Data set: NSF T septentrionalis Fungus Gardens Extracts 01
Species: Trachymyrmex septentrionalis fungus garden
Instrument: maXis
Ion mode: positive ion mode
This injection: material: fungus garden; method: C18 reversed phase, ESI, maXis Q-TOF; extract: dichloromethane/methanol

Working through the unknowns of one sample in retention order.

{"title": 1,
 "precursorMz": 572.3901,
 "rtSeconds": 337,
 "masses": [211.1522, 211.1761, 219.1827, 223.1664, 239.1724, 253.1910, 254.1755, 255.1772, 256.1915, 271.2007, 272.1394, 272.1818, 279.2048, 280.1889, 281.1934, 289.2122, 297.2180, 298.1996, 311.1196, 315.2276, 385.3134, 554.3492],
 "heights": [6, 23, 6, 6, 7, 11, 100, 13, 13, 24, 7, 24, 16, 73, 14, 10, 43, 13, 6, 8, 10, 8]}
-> Best ion formula, uncertain: C29H54N3O8+.
Fragment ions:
  253.1910 = C14H25N2O2+
  254.1755 = C14H24NO3+
  256.1915 = C14H26NO3+
  271.2007 = C14H27N2O3+
  272.1394 = C15H18N3O2+
  289.2122 = C14H29N2O4+
  297.2180 = C16H29N2O3+
  298.1996 = C16H28NO4+
  315.2276 = C16H31N2O4+

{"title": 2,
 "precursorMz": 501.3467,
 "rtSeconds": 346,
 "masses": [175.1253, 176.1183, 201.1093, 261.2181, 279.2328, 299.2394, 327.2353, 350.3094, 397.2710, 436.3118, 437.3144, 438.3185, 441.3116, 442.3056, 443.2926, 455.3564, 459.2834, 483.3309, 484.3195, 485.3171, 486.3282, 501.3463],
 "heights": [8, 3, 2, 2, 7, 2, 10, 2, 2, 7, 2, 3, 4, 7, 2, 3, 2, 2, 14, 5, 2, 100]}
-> Precursor loses NH3 to 484.3195. Formula candidates: C25H49N4O4S+ 0.31.

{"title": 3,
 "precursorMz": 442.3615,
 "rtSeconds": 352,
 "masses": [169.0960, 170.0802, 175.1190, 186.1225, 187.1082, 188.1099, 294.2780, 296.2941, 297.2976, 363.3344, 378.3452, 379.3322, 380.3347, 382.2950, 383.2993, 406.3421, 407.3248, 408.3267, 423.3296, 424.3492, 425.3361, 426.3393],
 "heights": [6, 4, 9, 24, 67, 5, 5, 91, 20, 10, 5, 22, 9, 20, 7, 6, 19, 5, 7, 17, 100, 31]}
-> Precursor loses NH3 to 425.3361, H2O + NH3 to 407.3248. Formula candidates: C24H48N3O4+ 0.83. If right, neutral C24H47N3O4, [M+H]+. Under C24H48N3O4+: peaks explained: 425.3361 C24H45N2O4+, 407.3248 C24H43N2O3+, 406.3421 C24H44N3O2+, 382.2950 C22H40NO4+, 379.3322 C23H43N2O2+, 296.2941 C19H38NO+, 294.2780 C19H36NO+, 187.1082 C8H15N2O3+, 170.0802 C8H12NO3+, 169.0960 C8H13N2O2+.

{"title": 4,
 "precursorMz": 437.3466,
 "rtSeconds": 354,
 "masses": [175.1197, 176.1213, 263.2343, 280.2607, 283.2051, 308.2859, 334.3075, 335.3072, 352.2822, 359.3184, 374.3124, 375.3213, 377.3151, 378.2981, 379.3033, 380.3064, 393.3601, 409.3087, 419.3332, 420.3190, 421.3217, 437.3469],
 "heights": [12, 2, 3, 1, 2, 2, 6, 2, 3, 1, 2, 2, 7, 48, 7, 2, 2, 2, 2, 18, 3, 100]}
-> Precursor loses NH3 to 420.3190. Formula candidates: C22H46N4NaO3+ 0.12.

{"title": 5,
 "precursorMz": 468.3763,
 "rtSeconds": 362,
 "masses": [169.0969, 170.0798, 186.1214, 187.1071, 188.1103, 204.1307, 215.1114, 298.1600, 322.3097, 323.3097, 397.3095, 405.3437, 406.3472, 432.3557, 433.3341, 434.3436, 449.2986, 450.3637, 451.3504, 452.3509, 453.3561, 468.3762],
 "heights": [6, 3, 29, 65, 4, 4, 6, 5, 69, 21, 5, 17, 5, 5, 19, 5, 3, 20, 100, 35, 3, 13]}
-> Precursor loses NH3 to 451.3504. Formula candidates: C24H51N3NaO4+ 0.15.

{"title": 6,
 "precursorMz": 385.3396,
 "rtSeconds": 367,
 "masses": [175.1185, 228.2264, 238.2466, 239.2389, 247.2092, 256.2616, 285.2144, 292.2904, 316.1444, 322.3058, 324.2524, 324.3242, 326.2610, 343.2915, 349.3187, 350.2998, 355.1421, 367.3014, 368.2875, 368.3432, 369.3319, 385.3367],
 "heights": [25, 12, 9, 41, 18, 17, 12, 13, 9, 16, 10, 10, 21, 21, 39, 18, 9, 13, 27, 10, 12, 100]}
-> Precursor loses 2 H2O to 349.3187, C3H6 to 343.2915.

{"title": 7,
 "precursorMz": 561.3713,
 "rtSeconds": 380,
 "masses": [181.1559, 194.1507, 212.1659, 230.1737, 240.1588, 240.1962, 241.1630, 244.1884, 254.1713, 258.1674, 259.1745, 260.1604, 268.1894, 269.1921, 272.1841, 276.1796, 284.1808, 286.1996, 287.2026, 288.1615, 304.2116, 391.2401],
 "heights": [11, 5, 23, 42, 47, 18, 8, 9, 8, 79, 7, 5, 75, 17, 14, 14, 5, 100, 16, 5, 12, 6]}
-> Best ion formula, uncertain: C28H53N2O9+. A better scan would help confirm this.
Fragment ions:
  240.1588 = C13H22NO3+
  240.1962 = C14H26NO2+
  268.1894 = C15H26NO3+
  272.1841 = C14H26NO4+
  276.1796 = C13H26NO5+
  286.1996 = C15H28NO4+
  304.2116 = C15H30NO5+

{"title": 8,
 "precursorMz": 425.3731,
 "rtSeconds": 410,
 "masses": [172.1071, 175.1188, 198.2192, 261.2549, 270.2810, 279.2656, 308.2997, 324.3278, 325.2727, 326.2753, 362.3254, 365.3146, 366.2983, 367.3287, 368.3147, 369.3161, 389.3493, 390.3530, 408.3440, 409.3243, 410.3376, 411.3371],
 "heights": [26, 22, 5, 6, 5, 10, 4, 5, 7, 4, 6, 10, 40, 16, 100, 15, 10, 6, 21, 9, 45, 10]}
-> Precursor loses C3H9N to 366.2983.
